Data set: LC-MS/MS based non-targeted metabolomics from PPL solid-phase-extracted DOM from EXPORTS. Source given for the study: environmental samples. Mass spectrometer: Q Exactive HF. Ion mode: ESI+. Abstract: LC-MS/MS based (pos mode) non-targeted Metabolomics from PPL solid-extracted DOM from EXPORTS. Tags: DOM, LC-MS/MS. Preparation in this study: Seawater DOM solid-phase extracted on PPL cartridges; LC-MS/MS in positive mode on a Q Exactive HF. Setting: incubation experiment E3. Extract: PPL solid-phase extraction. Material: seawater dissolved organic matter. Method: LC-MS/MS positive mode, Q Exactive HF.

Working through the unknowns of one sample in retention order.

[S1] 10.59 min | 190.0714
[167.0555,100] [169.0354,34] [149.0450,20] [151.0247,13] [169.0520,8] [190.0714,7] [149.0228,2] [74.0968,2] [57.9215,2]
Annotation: Reads as siloxane background ion. Confidence 0.95.

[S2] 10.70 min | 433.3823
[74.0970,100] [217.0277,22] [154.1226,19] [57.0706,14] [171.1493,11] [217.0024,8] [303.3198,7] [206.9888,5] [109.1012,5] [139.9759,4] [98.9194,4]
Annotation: By mass alone: 171.1493 C9H19N2O+, 154.1226 C9H16NO+, 74.0970 C4H12N+.

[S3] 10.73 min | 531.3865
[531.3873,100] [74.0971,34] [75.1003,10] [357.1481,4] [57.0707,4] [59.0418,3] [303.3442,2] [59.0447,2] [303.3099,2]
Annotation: The ion is C27H56NaO8+. This ion alone may not settle the call.

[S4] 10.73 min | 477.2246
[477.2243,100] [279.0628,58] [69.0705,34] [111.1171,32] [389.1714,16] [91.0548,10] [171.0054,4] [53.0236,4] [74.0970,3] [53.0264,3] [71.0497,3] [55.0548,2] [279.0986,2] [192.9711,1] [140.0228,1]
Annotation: Tentatively CC(C)C(=O)OCC(C)(C)C(OC(=O)c1ccccc1C(=O)OCc1ccccc1)C(C)C or a related isomer (C27H34O6, [M+Na]+). Likely class: Benzene and substituted derivatives. Confidence 0.52.
Chance of each structure for C27H34O6 [M+Na]+: 0.52 CC(C)C(=O)OCC(C)(C)C(OC(=O)c1ccccc1C(=O)OCc1ccccc1)C(C)C | 0.06 CCCC(=O)OCC(C)(C)C(OC(=O)c1ccccc1C(=O)OCc1ccccc1)C(C)C | 0.42 other

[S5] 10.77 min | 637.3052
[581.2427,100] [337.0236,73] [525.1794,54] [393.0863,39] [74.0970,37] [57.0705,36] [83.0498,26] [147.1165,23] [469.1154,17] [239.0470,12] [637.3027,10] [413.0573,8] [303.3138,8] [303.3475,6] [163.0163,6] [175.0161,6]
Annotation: Losses from the precursor: C4H8 to 581.2427. [M+H]+ of C33H50O8P2; best candidate, uncertain: CC(C)(C)c1ccc(OP2(=O)OCC3(CO2)COP(=O)(Oc2ccc(C(C)(C)C)cc2C(C)(C)C)OC3)c(C(C)(C)C)c1. Likely class: Organic phosphoric acids and derivatives. Confidence 0.64.
Chance of each structure for C33H50O8P2 [M+H]+: 0.64 CC(C)(C)c1ccc(OP2(=O)OCC3(CO2)COP(=O)(Oc2ccc(C(C)(C)C)cc2C(C)(C)C)OC3)c(C(C)(C)C)c1 | 0.36 other

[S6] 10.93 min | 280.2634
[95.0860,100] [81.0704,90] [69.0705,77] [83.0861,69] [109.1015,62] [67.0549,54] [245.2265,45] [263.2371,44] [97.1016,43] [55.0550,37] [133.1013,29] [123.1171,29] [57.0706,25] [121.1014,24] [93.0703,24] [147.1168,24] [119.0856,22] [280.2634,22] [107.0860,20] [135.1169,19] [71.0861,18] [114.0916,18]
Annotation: Losses from the precursor: NH3 to 263.2371, H2O + NH3 to 245.2265. Tentatively the lipid FA 18:2 amide (C18H33NO, [M+H]+). Confidence 0.66.

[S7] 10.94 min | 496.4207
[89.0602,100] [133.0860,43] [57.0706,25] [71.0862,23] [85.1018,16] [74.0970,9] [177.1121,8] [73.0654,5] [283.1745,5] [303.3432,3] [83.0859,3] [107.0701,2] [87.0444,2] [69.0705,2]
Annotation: Tentatively 3,6,9,12,15,18-Hexaoxadotriacontan-1-ol, CCCCCCCCCCCCCCOCCOCCOCCOCCOCCOCCO or a related isomer (C26H54O7, [M+NH4]+). Likely class: Organooxygen compounds. Confidence 0.58.
Chance of each structure for C26H54O7 [M+NH4]+: 0.58 3,6,9,12,15,18-Hexaoxadotriacontan-1-ol, CCCCCCCCCCCCCCOCCOCCOCCOCCOCCOCCO | 0.42 other

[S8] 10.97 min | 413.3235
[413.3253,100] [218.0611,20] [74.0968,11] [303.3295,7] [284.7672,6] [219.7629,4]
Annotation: The ion is C22H46NaO5+. This ion alone may not settle the call.
